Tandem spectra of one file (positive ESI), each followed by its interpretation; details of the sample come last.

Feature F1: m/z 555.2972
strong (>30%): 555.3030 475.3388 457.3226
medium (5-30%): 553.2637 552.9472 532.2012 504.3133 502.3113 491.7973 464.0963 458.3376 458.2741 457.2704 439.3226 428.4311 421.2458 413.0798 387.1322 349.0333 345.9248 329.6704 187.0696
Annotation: Tentative composition C27H48NaO8S+. Observed at 400 s.

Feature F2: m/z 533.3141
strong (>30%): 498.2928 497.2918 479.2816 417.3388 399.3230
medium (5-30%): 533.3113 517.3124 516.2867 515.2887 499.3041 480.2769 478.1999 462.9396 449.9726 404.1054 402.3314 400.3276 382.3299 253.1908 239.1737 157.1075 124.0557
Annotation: Ion formula C27H49O8S+; adduct and structure open. A better scan would help confirm this. Observed at 401 s.

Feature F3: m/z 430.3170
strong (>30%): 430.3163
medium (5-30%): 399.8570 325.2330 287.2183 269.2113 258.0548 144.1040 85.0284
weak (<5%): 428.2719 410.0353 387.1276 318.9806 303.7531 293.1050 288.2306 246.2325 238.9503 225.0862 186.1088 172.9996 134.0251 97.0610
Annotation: Low-mass fragments fit 85.0284 C4H5O2+. Formula: undetermined. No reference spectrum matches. Observed at 406 s.

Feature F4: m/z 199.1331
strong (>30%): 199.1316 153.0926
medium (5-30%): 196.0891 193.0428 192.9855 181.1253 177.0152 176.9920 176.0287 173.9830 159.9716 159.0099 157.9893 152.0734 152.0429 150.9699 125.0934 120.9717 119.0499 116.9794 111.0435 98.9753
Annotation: Tentative composition C11H19O3+. Much of the strong signal is not assigned to this ion. Observed at 413 s.

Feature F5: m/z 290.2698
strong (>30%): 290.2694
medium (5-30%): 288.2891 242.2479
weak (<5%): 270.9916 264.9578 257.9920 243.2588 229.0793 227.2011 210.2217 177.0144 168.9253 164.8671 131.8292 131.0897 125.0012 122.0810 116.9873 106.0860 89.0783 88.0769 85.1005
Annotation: Tentative composition C16H36NO3+. Observed at 414 s.
Peak assignments: 290.2694: C16H36NO3+ (precursor); 242.2479: C15H32NO+ (loss of CH4O2); 227.2011: C14H27O2+ (loss of C2H9NO); 210.2217: C14H28N+ (loss of C2H8O3); 122.0810: C4H12NO3+ (loss of C12H24); 106.0860: C4H12NO2+ (loss of C12H24O); 85.1005: C6H13+

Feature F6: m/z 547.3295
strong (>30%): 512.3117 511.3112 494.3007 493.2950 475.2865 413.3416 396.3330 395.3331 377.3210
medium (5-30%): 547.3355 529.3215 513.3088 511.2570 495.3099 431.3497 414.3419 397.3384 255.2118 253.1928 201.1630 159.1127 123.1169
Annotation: Ion C28H51O8S+, likely [M+H]+ of C28H50O8S; structure open. Observed at 419 s.

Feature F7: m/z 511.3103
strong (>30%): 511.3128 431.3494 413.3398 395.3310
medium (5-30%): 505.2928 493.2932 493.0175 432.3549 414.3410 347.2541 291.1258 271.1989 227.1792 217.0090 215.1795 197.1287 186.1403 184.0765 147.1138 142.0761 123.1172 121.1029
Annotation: Low-mass fragments fit 123.1172 C9H15+. Formula: undetermined. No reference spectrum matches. Observed at 419 s.

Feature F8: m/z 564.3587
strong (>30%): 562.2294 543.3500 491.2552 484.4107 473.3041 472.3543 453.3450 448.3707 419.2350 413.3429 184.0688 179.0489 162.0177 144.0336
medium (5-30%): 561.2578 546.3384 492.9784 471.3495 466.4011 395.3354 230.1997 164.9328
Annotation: Tentative composition C28H54NO8S+. This ion alone may not settle the call. Observed at 421 s.

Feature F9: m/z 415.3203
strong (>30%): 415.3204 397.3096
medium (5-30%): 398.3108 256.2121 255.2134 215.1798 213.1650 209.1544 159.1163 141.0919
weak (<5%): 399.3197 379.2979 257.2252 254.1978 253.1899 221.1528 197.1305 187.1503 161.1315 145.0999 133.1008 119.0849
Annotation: Ion C27H43O3+, likely [M+H]+ of C27H42O3; structure open. A better scan would help confirm this. Observed at 422 s.
Peak assignments: 415.3204: C27H43O3+ (precursor); 397.3096: C27H41O2+ (loss of H2O); 379.2979: C27H39O+ (loss of 2 H2O); 215.1798: C16H23+; 209.1544: C13H21O2+; 159.1163: C12H15+; 141.0919: C8H13O2+

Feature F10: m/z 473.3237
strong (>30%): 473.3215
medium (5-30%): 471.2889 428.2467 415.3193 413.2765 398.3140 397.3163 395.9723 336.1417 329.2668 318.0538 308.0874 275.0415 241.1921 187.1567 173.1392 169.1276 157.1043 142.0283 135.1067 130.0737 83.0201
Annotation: Low-mass fragments fit 173.1392 C7H17N4O+. Formula: undetermined. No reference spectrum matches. Observed at 423 s.

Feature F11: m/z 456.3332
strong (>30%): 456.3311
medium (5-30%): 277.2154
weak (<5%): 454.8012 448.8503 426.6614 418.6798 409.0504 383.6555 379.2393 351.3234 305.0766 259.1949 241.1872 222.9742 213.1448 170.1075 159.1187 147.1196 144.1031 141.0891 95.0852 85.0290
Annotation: Low-mass fragments fit 95.0852 C7H11+, 85.0290 C4H5O2+. Formula: undetermined. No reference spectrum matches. Observed at 424 s.

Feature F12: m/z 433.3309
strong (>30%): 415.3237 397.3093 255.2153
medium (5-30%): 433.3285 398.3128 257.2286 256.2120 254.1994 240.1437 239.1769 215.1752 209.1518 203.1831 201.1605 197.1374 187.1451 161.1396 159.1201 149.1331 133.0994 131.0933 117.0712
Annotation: Ion formula C27H45O4+; adduct and structure open. Much of the strong signal is not assigned to this ion. Observed at 424 s.

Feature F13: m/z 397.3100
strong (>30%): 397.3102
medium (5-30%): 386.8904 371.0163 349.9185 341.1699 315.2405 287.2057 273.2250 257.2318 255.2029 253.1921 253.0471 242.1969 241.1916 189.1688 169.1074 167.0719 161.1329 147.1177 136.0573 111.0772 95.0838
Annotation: Tentative composition C27H41O2+. A better scan would help confirm this. Observed at 424 s.

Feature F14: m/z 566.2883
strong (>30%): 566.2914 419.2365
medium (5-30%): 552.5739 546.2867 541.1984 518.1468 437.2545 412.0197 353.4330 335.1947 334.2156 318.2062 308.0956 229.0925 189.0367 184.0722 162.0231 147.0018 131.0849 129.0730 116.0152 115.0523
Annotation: Low-mass fragments fit 131.0849 C10H11+. Formula: undetermined. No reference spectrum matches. Observed at 427 s.

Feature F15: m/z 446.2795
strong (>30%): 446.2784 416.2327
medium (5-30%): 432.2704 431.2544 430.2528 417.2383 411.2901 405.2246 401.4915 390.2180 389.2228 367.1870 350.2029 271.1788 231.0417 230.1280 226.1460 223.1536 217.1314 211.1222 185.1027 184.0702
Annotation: Neutral losses: C4H8 to 390.2180. Formula: undetermined. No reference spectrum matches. Observed at 434 s.

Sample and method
Organism: Mus musculus
Instrument: Bruker impact HD (Q-TOF)
Study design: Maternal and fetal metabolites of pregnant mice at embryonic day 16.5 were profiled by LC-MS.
Time: embryonic day 16.5
Project: Maternal and fetal metabolites GF/SPF E16.5 (mouse)
Repository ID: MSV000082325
